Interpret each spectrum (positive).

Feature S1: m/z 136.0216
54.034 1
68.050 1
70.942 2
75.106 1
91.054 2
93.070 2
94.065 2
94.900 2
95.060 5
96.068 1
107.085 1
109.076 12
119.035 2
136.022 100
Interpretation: Tentative composition C7H6NS+. This spectrum alone may not be enough to confirm it. tR 9.3 min.

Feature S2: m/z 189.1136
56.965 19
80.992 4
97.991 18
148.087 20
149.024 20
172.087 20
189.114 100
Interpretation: Ion formula C10H13N4+; adduct and structure open. A better scan would help confirm this. tR 9.3 min.

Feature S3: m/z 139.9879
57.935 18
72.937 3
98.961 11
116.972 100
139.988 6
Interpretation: Reads as inorganic or metal-containing ion. tR 9.3 min.

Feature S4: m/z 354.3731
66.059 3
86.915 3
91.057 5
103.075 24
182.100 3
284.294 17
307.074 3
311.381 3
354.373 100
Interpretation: Ion formula C23H48NO+; adduct and structure open. A better scan would help confirm this. tR 9.3 min.

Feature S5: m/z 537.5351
97.889 5
130.114 5
135.950 4
281.295 30 C18H37N2+
282.279 100 C18H36NO+
291.045 5
299.303 18
435.394 5
Interpretation: [M+H]+ of C34H68N2O2; probably N-[2-(hexadecanoylamino)ethyl]hexadecanamide, CCCCCCCCCCCCCCCC(=O)NCCNC(=O)CCCCCCCCCCCCCCC or a near isomer. tR 9.3 min.
Possible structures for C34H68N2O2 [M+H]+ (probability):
N-[2-(hexadecanoylamino)ethyl]hexadecanamide, CCCCCCCCCCCCCCCC(=O)NCCNC(=O)CCCCCCCCCCCCCCC (72%)
2-hexyl-N-[2-(2-hexyldecanoylamino)ethyl]decanamide, CCCCCCCCC(CCCCCC)C(=O)NCCNC(=O)C(CCCCCC)CCCCCCCC (4%)
something else (24%)

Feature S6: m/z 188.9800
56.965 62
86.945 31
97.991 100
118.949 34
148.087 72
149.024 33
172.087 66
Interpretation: Reads as inorganic or metal-containing ion. A better scan would help confirm this. tR 9.3 min.

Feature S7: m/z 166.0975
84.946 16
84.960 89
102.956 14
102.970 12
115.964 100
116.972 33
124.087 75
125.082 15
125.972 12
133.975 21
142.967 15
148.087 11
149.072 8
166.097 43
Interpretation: Tentative composition C8H12N3O+. Much of the strong signal is not assigned to this ion. tR 9.4 min.

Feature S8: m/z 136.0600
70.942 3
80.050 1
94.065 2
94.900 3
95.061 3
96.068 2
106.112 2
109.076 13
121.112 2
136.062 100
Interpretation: No annotation. tR 9.4 min.

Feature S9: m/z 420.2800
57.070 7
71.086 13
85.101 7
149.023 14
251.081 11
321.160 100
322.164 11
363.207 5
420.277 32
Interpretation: Low-mass fragments fit 85.101 C6H13+, 71.086 C5H11+, 57.070 C4H9+. tR 9.4 min.

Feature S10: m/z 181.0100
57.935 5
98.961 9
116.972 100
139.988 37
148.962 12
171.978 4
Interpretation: Reads as inorganic or metal-containing ion. tR 9.4 min.

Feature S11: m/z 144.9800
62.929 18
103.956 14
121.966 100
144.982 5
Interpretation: Reads as inorganic or metal-containing ion. A better scan would help confirm this. tR 9.4 min.

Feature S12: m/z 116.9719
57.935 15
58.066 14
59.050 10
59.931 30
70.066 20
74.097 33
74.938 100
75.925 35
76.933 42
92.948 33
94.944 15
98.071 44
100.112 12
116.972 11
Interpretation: Reads as inorganic or metal-containing ion. tR 9.4 min.

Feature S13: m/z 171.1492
57.070 3 C4H9+
72.045 58 C3H6NO+
72.081 4 C4H10N+
72.937 4
83.086 16 C6H11+
88.953 9
89.071 81 C3H9N2O+
116.972 47
121.956 3
139.988 4
147.969 4
148.962 9
148.978 2
171.150 100 precursor
Interpretation: [M+H]+ of C9H18N2O; best candidate, uncertain: 3-Cyclohexyl-1,1-dimethylurea, CN(C)C(=O)NC1CCCCC1. tR 9.5 min.
Possible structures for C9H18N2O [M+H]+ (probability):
3-Cyclohexyl-1,1-dimethylurea, CN(C)C(=O)NC1CCCCC1 (57%)
something else (43%)

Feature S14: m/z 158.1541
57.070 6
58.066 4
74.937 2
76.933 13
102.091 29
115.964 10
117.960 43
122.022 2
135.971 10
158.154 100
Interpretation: Tentative composition C9H20NO+. tR 9.5 min.

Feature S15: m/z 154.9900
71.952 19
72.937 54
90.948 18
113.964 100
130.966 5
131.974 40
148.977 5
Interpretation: Reads as inorganic or metal-containing ion. tR 9.5 min.

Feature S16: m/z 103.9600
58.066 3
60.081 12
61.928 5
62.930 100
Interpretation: Reads as inorganic or metal-containing ion. A better scan would help confirm this. tR 9.5 min.

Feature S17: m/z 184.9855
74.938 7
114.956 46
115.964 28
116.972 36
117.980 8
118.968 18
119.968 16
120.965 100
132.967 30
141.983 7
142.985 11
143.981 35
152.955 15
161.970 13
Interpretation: Reads as inorganic or metal-containing ion. tR 9.6 min.

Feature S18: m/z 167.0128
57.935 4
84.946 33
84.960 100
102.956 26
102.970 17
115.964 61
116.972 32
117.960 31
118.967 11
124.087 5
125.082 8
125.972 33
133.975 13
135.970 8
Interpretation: Reads as inorganic or metal-containing ion. tR 9.7 min.

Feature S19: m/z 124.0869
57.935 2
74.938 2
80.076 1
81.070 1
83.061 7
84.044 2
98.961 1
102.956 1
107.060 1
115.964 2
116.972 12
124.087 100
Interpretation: Ion formula C6H10N3+; adduct and structure open. tR 9.7 min.

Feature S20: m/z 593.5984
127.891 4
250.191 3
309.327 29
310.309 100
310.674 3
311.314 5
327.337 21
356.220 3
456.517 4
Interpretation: Ion formula C38H77N2O2+; adduct and structure open. tR 9.7 min.

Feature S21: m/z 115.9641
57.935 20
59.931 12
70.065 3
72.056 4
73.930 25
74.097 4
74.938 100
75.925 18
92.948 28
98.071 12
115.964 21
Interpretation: Reads as inorganic or metal-containing ion. tR 9.7 min.

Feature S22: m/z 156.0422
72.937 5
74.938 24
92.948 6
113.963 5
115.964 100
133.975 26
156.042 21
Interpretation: Reads as inorganic or metal-containing ion. tR 9.8 min.

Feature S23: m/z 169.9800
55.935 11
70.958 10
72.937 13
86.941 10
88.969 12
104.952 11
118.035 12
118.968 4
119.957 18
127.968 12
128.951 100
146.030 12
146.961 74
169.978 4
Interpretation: Reads as inorganic or metal-containing ion. tR 9.8 min.

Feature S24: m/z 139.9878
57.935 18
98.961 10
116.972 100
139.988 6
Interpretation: Reads as inorganic or metal-containing ion. tR 9.8 min.

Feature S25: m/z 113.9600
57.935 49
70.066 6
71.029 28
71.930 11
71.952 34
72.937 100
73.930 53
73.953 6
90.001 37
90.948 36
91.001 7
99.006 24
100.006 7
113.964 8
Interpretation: Reads as inorganic or metal-containing ion. A better scan would help confirm this. tR 9.8 min.

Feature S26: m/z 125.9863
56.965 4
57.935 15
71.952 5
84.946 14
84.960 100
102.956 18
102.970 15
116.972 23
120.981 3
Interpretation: Reads as inorganic or metal-containing ion. tR 9.8 min.

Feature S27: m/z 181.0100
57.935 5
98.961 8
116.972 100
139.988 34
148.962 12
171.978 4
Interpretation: Reads as inorganic or metal-containing ion. tR 9.9 min.

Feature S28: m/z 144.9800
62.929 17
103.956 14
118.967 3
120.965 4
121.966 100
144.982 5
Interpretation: Reads as inorganic or metal-containing ion. tR 9.9 min.

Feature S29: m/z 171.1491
55.055 9 C4H7+
72.045 73 C3H6NO+
72.081 6 C4H10N+
72.938 11
83.051 5
83.086 9 C6H11+
89.071 91 C3H9N2O+
116.972 100
121.956 9
139.988 9
147.969 7
148.962 8
148.977 7
171.149 94 precursor
Interpretation: [M+H]+ of C9H18N2O; best candidate, uncertain: 3-Cyclohexyl-1,1-dimethylurea, CN(C)C(=O)NC1CCCCC1. tR 10.0 min.
Possible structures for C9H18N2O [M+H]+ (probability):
3-Cyclohexyl-1,1-dimethylurea, CN(C)C(=O)NC1CCCCC1 (57%)
something else (43%)

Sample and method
Source: Mus musculus
MS platform: Q Exactive
Preparation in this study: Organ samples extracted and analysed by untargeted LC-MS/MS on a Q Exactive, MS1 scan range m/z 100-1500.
Material: lung
Sex: female
Data set: ABX 3D Mouse Plates 22-28
